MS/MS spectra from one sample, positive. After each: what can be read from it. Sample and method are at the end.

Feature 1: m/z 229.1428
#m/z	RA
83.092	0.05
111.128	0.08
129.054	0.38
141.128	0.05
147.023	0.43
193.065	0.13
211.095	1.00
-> Tentative composition C12H21O4+. This scan alone may not settle the call. Much of the strong signal is not assigned to this ion. Eluted at 81 s.

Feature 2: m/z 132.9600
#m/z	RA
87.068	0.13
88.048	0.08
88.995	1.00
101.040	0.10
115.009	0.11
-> Likely inorganic or metal-containing ion. This scan alone may not settle the call. Eluted at 82 s.

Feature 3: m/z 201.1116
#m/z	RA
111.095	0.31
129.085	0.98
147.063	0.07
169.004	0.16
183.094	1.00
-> Tentative composition C10H17O4+. This scan alone may not settle the call. Much of the strong signal is not assigned to this ion. Eluted at 82 s.

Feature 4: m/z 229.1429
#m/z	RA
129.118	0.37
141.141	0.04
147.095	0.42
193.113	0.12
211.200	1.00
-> Ion formula C12H21O4+; adduct and structure open. This scan alone may not settle the call. Much of the strong signal is not assigned to this ion. Eluted at 83 s.

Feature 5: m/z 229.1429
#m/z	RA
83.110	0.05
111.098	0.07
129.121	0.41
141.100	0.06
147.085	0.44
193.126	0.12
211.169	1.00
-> Tentative composition C12H21O4+. This scan alone may not settle the call. Much of the strong signal is not assigned to this ion. Eluted at 84 s.

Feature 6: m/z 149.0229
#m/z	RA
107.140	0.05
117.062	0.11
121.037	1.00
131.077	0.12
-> Tentative composition C8H5O3+. This scan alone may not settle the call. Much of the strong signal is not assigned to this ion. Eluted at 84 s.

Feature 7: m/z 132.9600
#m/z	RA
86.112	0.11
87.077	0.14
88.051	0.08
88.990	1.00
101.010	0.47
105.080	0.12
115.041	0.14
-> Likely inorganic or metal-containing ion. This scan alone may not settle the call. Eluted at 84 s.

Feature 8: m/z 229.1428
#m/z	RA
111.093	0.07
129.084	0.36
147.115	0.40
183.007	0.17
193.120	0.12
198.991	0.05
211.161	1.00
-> Tentative composition C12H21O4+. This scan alone may not settle the call. Much of the strong signal is not assigned to this ion. Eluted at 85 s.

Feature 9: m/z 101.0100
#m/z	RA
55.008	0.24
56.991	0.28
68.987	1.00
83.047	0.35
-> Likely inorganic or metal-containing ion. This scan alone may not settle the call. Eluted at 87 s.

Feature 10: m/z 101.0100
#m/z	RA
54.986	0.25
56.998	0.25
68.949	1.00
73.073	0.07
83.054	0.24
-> Likely inorganic or metal-containing ion. This scan alone may not settle the call. Eluted at 88 s.

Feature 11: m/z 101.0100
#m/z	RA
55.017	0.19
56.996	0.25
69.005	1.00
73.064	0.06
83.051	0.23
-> Likely inorganic or metal-containing ion. This scan alone may not settle the call. Eluted at 89 s.

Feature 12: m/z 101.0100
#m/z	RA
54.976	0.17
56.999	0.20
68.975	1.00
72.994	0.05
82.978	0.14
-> Likely inorganic or metal-containing ion. Eluted at 90 s.

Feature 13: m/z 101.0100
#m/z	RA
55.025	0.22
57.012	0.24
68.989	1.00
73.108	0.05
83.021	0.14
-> Likely inorganic or metal-containing ion. This scan alone may not settle the call. Eluted at 91 s.

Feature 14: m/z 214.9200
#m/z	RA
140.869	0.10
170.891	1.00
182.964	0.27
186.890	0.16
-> Likely inorganic or metal-containing ion. This scan alone may not settle the call. Eluted at 93 s.

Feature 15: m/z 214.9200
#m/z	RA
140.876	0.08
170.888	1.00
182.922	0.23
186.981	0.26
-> Likely inorganic or metal-containing ion. Eluted at 94 s.

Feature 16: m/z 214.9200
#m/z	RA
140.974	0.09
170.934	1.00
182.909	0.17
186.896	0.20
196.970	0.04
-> Likely inorganic or metal-containing ion. Eluted at 95 s.

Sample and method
Species: Homo sapiens
Acquired on: LTQ Orbitrap Velos (Thermo Scientific)
Preparation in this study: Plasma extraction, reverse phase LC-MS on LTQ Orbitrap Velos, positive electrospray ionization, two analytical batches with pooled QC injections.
Sample metadata: material: maternal plasma
Dataset: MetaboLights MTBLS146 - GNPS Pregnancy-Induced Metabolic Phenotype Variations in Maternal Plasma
Keywords: Homo sapiens
